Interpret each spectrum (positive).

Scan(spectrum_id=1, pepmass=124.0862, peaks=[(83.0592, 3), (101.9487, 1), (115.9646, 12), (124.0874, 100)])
Ion formula C6H10N3+; adduct and structure open. This scan alone may not settle the call. RT 13.4 min.

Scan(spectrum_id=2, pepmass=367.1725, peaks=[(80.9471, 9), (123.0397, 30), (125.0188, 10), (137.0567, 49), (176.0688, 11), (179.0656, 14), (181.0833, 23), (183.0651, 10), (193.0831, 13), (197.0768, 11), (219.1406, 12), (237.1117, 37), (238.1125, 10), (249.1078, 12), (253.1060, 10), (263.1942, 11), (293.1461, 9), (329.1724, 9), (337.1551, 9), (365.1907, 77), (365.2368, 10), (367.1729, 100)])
Ion formula probably C17H28NaO7+. The call may need more than this one scan. RT 13.4 min.

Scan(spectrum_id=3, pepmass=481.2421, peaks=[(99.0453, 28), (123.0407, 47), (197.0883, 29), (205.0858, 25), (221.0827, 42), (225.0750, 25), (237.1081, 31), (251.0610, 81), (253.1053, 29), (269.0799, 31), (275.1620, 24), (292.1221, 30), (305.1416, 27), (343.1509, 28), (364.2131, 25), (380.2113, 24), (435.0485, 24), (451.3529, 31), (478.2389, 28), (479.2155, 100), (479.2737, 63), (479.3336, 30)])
Unknown. RT 13.3 min.

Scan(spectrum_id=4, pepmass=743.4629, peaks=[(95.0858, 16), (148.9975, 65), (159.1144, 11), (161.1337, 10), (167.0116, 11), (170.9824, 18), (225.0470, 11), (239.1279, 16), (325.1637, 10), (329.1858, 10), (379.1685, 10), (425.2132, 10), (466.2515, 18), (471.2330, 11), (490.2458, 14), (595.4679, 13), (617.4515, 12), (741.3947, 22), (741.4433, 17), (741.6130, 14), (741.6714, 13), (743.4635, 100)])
Ion formula probably C41H69NaO8P+. RT 13.4 min.

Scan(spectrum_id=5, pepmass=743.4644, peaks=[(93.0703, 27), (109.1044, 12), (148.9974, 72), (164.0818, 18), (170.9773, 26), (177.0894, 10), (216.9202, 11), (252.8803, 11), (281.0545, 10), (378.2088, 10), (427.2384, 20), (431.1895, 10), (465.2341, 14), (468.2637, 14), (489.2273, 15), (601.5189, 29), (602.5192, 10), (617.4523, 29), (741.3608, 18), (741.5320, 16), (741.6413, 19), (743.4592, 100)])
Ion formula probably C41H69NaO8P+. This scan alone may not settle the call. RT 13.3 min.

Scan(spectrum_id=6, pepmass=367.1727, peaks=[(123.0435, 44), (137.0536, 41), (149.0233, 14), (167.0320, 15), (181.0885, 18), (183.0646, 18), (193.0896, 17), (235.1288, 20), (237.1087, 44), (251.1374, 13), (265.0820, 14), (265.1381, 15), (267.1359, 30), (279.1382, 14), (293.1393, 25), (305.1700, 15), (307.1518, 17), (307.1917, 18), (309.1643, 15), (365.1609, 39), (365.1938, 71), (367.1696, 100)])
Losses from the precursor: C2H4O2 to 307.1518, C5H8O4 to 235.1288. RT 13.4 min.

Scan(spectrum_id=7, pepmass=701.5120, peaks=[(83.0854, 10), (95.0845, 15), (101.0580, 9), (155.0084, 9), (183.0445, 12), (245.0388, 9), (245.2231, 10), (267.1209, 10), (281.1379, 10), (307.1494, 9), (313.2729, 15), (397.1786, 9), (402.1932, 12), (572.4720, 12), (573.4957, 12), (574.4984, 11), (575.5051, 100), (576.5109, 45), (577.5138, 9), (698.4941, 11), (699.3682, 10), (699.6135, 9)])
Likely formula C39H73O8P ([M+H]+, ion C39H74O8P+). Class: Glycerophospholipids. RT 13.4 min.
Candidates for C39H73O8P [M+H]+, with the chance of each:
- 1-palmitoyl-2-linoleoyl-glycero-3-phosphoethanol, CCCCCC=CCC=CCCCCCCCC(=O)OC(COC(=O)CCCCCCCCCCCCCCC)COP(=O)(O)OCC, p=21%
- CCCCCC=CCC=CCCCCCCCC(=O)OCC(COP(=O)(O)OCC)OC(=O)CCCCCCCCCCCCCCC, p=11%
- something else, p=68%
Peak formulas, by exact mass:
- 83.0854 C6H11+
- 95.0845 C7H11+
- 183.0445 C12H7O2+
- 281.1379 C15H21O5+
- 313.2729 C19H37O3+
- 574.4984 C37H66O4+•
- 575.5051 C37H67O4+

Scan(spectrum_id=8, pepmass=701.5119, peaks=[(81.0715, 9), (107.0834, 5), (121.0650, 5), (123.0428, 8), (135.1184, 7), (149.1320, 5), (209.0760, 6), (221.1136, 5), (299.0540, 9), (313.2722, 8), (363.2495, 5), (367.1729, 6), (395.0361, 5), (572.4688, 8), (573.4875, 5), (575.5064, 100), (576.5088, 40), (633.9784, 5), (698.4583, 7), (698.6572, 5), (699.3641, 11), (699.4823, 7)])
Ion formula probably C39H74O8P+. RT 13.3 min.

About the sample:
MS platform: maXis 4G
Run type: blank
Method: maXis 4G LC-MS
Study: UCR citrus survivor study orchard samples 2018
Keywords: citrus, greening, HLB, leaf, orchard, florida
